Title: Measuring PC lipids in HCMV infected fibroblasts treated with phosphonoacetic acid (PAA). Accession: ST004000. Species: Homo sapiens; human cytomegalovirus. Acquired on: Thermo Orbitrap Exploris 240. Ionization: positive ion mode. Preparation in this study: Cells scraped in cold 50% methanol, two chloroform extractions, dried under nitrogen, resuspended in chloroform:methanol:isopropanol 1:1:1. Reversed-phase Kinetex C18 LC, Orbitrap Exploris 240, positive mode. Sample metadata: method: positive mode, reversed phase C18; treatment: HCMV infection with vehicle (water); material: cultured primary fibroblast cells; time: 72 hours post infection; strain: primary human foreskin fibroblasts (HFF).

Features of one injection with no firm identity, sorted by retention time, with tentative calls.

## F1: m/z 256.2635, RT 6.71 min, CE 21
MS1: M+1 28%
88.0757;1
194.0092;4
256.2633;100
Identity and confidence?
The ion is C16H34NO+. This scan alone may not settle the call.

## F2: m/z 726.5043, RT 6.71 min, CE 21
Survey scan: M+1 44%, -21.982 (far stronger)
86.0964;6 (C5H12N+)
146.9818;18 (C2H5NaO4P+)
184.0732;1
521.4561;10 (C33H61O4+)
543.4385;26 (C33H60NaO4+ (C5H14NO4P lost))
543.4910;2 (C33H68O3P+ (C5H6NNaO5 lost))
667.4299;24 (C35H65NaO8P+ (C3H9N lost))
667.4885;2
668.4310;1
726.5029;100 (precursor)
Which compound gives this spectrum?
C38H74NNaO8P+; most likely C38H74NO8P as [M+Na]+. No structure assigned. Class: Glycerophospholipids. Estimated probability 0.85.

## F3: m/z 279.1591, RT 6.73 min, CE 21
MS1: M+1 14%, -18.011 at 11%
57.0699;7 (C4H9+)
71.0855;8 (C5H11+)
149.0232;100 (C8H5O3+ (C8H18O lost))
167.0339;38 (C8H7O4+ (C8H16 lost))
203.0861;3
279.1587;6 (precursor)
What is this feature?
Tentatively MEHP, CCCCC(CC)COC(=O)c1ccccc1C(=O)O (C16H22O4, [M+H]+). Class: Benzene and substituted derivatives. Estimated probability 0.67.
Structure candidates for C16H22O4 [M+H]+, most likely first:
- 0.67 MEHP, CCCCC(CC)COC(=O)c1ccccc1C(=O)O
- 0.04 Octyl hydrogen phthalate, CCCCCCCCOC(=O)c1ccccc1C(=O)O
- 0.29 something else

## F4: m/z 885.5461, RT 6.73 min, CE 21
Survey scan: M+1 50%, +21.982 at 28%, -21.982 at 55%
269.2262;3
283.0189;14 (C6H13NaO9P+)
284.0225;4
339.2891;4 (C21H39O3+)
341.3050;23 (C21H41O3+)
605.5408;3
627.5339;100
628.5380;5
752.5193;4
Best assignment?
A weak lead: PI 36:2, C45H83O13P, [M+Na]+. Estimated probability 0.60.

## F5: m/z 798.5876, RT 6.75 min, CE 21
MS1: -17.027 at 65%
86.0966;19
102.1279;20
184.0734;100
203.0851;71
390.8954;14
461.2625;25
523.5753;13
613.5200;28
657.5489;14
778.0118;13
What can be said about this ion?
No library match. No confident formula.

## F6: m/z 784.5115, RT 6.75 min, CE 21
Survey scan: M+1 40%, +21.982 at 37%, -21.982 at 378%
120.9659;5
184.0733;35
207.9981;69 (C3H8NNaO6P+)
577.5177;18
599.5020;18
643.4683;7
643.5305;3
667.4894;2
726.5657;3
784.5071;100 (precursor)
Identity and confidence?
C40H76NNaO10P+; most likely C40H76NO10P as [M+Na]+. No structure assigned. Class: Glycerophospholipids. Estimated probability 0.78.

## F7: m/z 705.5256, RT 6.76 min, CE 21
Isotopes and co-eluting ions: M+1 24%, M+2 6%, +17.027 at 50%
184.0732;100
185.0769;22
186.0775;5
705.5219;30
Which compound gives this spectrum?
[M+H]+ of PC 30:1, C38H74NO8P. The selected precursor is its M+1 isotope peak. Estimated probability 0.91.

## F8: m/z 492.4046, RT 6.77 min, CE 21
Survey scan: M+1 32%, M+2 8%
85.1012;6 (C6H13+)
102.1276;100 (C6H16N+)
492.4038;10 (precursor)
What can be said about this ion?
Tentatively CCCCCCNC(=O)CCC(C)C1CCC2C3C(O)CC4CC(O)CCC4(C)C3CC(O)C12C (C30H53NO4, [M+H]+). Estimated probability 0.51.
Structure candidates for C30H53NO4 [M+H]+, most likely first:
- 0.51 CCCCCCNC(=O)CCC(C)C1CCC2C3C(O)CC4CC(O)CCC4(C)C3CC(O)C12C
- 0.04 CCCCCCNC(=O)CCC(C)C1CCC2C3C(O)C(O)C4CC(O)CCC4(C)C3CCC12C (in silico)
- 0.45 something else

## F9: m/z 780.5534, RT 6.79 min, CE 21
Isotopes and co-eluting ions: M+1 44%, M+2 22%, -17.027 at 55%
184.0733;100 (C5H15NO4P+)
780.5536;78 (precursor)
Best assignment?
C44H79NO8P+; most likely C44H78NO8P as [M+H]+. No structure assigned. Class: Glycerophospholipids. Estimated probability 0.83.

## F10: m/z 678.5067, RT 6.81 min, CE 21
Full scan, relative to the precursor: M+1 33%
184.0732;100 (C5H15NO4P+)
678.5058;73 (precursor)
Best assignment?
A weak lead: PC 28:0, C36H72NO8P, [M+H]+. This scan alone may not settle the call. Estimated probability 0.67.

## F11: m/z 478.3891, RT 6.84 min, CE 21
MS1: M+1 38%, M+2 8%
71.0855;9 (C5H11+)
88.1121;100 (C5H14N+)
478.3896;7 (precursor)
Which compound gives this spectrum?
Best ion formula, uncertain: C29H52NO4+. Estimated probability 0.78.

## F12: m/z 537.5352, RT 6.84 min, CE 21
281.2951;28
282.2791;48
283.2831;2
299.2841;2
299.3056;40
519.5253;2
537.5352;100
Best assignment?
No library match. No confident formula.

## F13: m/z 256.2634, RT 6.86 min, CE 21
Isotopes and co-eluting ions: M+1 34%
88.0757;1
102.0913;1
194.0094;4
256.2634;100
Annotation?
Best ion formula, uncertain: C16H34NO+.

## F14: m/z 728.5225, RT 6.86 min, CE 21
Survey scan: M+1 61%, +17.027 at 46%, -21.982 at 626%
86.0963;14 (C5H12N+)
146.9818;37 (C2H5NaO4P+)
184.0733;100
523.4717;14 (C33H63O4+)
544.4954;11
545.4533;29 (C33H62NaO4+ (C5H14NO4P lost))
545.5011;17
668.4907;11
669.4438;22
669.4942;24
Best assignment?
Best ion formula, uncertain: C38H76NNaO8P+. Class: Glycerophospholipids. This scan alone may not settle the call. Estimated probability 0.81.

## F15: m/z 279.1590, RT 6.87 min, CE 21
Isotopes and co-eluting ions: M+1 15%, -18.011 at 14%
57.0699;7 (C4H9+)
71.0855;8 (C5H11+)
149.0232;100 (C8H5O3+ (C8H18O lost))
167.0338;41 (C8H7O4+ (C8H16 lost))
203.0856;4
279.1587;7 (precursor)
Best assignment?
Tentatively MEHP, CCCCC(CC)COC(=O)c1ccccc1C(=O)O (C16H22O4, [M+H]+). Class: Benzene and substituted derivatives. Estimated probability 0.67.
Structure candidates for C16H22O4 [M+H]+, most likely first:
- 0.67 MEHP, CCCCC(CC)COC(=O)c1ccccc1C(=O)O
- 0.04 Octyl hydrogen phthalate, CCCCCCCCOC(=O)c1ccccc1C(=O)O
- 0.29 something else

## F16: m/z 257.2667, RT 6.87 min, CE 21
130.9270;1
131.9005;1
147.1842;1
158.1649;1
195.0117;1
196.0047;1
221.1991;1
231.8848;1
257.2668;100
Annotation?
Best ion formula, uncertain: C16H34NO+. The selected precursor is its M+1 isotope peak.

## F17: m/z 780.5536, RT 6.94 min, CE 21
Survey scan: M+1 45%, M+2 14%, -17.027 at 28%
184.0732;100 (C5H15NO4P+)
780.5529;77 (precursor)
Annotation?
Likely the lipid PC 36:5 (C44H78NO8P, [M+H]+). Estimated probability 0.84.

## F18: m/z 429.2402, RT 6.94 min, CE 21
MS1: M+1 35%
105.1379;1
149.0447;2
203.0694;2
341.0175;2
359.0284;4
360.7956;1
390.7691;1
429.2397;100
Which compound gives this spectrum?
Reads as siloxane background ion. This scan alone may not settle the call. Estimated probability 0.93.

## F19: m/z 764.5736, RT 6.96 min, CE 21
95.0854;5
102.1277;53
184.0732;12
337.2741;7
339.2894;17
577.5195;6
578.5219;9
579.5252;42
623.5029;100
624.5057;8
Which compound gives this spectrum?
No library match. No confident formula. The spectrum may be mixed.

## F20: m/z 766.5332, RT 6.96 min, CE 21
86.0964;7 (C5H12N+)
102.1276;7 (C6H16N+)
146.9818;18 (C2H5NaO4P+)
184.0733;79
561.4858;7 (C34H66NaO4+)
583.4692;33
625.5117;13
707.4618;22 (C38H69NaO8P+ (C3H9N lost))
725.5576;3
766.5335;100 (precursor)
Identity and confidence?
Best ion formula, uncertain: C41H78NNaO8P+. Another ion of the same compound would help confirm this. Estimated probability 0.88. The spectrum may be mixed.

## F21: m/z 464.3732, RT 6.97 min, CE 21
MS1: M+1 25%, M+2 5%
74.0964;100 (C4H12N+)
464.3735;7 (precursor)
What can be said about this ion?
Best ion formula, uncertain: C28H50NO4+. Estimated probability 0.78.

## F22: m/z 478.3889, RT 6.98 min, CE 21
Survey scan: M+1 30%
71.0856;6 (C5H11+)
88.1121;100 (C5H14N+)
478.3894;7 (precursor)
Annotation?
Best ion formula, uncertain: C29H52NO4+. Estimated probability 0.74.

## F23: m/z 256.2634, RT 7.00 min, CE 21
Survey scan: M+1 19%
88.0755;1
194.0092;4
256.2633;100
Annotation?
The ion is C16H34NO+. May be an in-source fragment.

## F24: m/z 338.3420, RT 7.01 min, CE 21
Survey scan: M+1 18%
55.9945;1
83.0856;1 (C6H11+)
97.1010;1 (C7H13+)
100.0756;1 (C5H10NO+)
192.8778;1
256.2636;8 (C16H34NO+ (C6H10 lost))
303.3045;1 (C22H39+ (H2O + NH3 lost))
321.3143;2 (C22H41O+ (NH3 lost))
338.3416;100 (precursor)
Best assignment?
C22H44NO+; most likely C22H43NO as [M+H]+. No structure assigned. Estimated probability 0.75.
Structure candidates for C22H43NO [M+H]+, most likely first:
- 0.11 N-cyclohexylhexadecanamide, CCCCCCCCCCCCCCCC(=O)NC1CCCCC1
- 0.89 something else

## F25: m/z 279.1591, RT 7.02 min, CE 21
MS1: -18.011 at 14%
57.0699;5 (C4H9+)
71.0855;8 (C5H11+)
149.0233;100 (C8H5O3+ (C8H18O lost))
167.0340;41 (C8H7O4+ (C8H16 lost))
279.1588;8 (precursor)
What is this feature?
Tentatively MEHP, CCCCC(CC)COC(=O)c1ccccc1C(=O)O (C16H22O4, [M+H]+). Estimated probability 0.67.
Structure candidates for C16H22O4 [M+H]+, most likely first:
- 0.67 MEHP, CCCCC(CC)COC(=O)c1ccccc1C(=O)O
- 0.04 Octyl hydrogen phthalate, CCCCCCCCOC(=O)c1ccccc1C(=O)O
- 0.29 something else

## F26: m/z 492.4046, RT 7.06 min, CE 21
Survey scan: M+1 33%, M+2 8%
85.1012;5 (C6H13+)
102.1277;100 (C6H16N+)
492.4045;8 (precursor)
What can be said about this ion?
Best ion formula, uncertain: C30H54NO4+. Estimated probability 0.68.

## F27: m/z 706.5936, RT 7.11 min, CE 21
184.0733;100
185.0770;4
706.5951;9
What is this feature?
The ion is C39H82N2O6P+. The selected precursor is its M+1 isotope peak. Estimated probability 0.98. The spectrum may be mixed.

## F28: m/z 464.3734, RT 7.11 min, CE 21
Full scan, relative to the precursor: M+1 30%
74.0964;100 (C4H12N+)
464.3727;8 (precursor)
Best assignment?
Best ion formula, uncertain: C28H50NO4+. Estimated probability 0.78.

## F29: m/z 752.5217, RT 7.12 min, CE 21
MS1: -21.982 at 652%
86.0965;5 (C5H12N+)
88.1121;6 (C5H14N+)
146.9818;10 (C2H5NaO4P+)
184.0733;8
203.0855;6 (C16H11+)
547.4727;9 (C35H63O4+)
569.4542;28
611.5031;49
693.4457;17 (C37H67NaO8P+ (C3H9N lost))
752.5171;100 (precursor)
Annotation?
Best ion formula, uncertain: C40H76NNaO8P+. Another ion of the same compound would help confirm this. Estimated probability 0.87.

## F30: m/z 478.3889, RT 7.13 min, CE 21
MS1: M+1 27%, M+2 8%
71.0854;6 (C5H11+)
88.1120;100 (C5H14N+)
478.3882;8 (precursor)
Best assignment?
Best ion formula, uncertain: C29H52NO4+. Estimated probability 0.78.

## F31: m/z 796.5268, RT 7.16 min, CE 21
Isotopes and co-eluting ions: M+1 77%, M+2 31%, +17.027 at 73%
86.0964;7 (C5H12N+)
162.9557;15 (C2H5KO4P+)
184.0733;14
185.0764;1
575.5033;2 (C37H67O4+)
613.4613;2
737.4512;31 (C39H71KO8P+ (C3H9N lost))
738.4509;1
796.5219;100 (precursor)
Identity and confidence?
Best ion formula, uncertain: C42H80KNO8P+. Estimated probability 0.50.

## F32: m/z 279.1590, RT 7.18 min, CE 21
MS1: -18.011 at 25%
57.0699;7 (C4H9+)
71.0855;9 (C5H11+)
149.0233;100 (C8H5O3+ (C8H18O lost))
167.0339;37 (C8H7O4+ (C8H16 lost))
279.1584;5 (precursor)
What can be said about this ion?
Tentatively MEHP, CCCCC(CC)COC(=O)c1ccccc1C(=O)O (C16H22O4, [M+H]+). Class: Benzene and substituted derivatives. Estimated probability 0.67.
Structure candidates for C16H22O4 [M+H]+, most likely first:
- 0.67 MEHP, CCCCC(CC)COC(=O)c1ccccc1C(=O)O
- 0.04 Octyl hydrogen phthalate, CCCCCCCCOC(=O)c1ccccc1C(=O)O
- 0.29 something else

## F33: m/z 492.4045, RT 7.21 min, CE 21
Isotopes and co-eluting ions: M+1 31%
102.1277;100 (C6H16N+)
492.4041;8 (precursor)
Annotation?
Tentatively CCCCCCNC(=O)CCC(C)C1CCC2C3C(O)CC4CC(O)CCC4(C)C3CC(O)C12C (C30H53NO4, [M+H]+). Estimated probability 0.51.
Structure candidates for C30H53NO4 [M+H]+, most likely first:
- 0.51 CCCCCCNC(=O)CCC(C)C1CCC2C3C(O)CC4CC(O)CCC4(C)C3CC(O)C12C
- 0.04 CCCCCCNC(=O)CCC(C)C1CCC2C3C(O)C(O)C4CC(O)CCC4(C)C3CCC12C (in silico)
- 0.45 something else

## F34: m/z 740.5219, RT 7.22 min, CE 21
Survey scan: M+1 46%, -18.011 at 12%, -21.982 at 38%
146.9818;4
184.0733;12 (C5H15NO4P+)
559.4687;4
601.5181;100 (C39H69O4+ (C2H6NO4P lost))
602.5218;4
683.4611;5
What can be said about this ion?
Best ion formula, uncertain: C41H75NO8P+. The call may need more than this one scan. Estimated probability 0.72.
Structure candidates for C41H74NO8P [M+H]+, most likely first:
- 0.30 LNAPE 18:2/N-18:2, CCCCCC=CCC=CCCCCCCCC(=O)NCCOP(=O)(O)OCC(O)COC(=O)CCCCCCCC=CCC=CCCCCC
- 0.70 something else
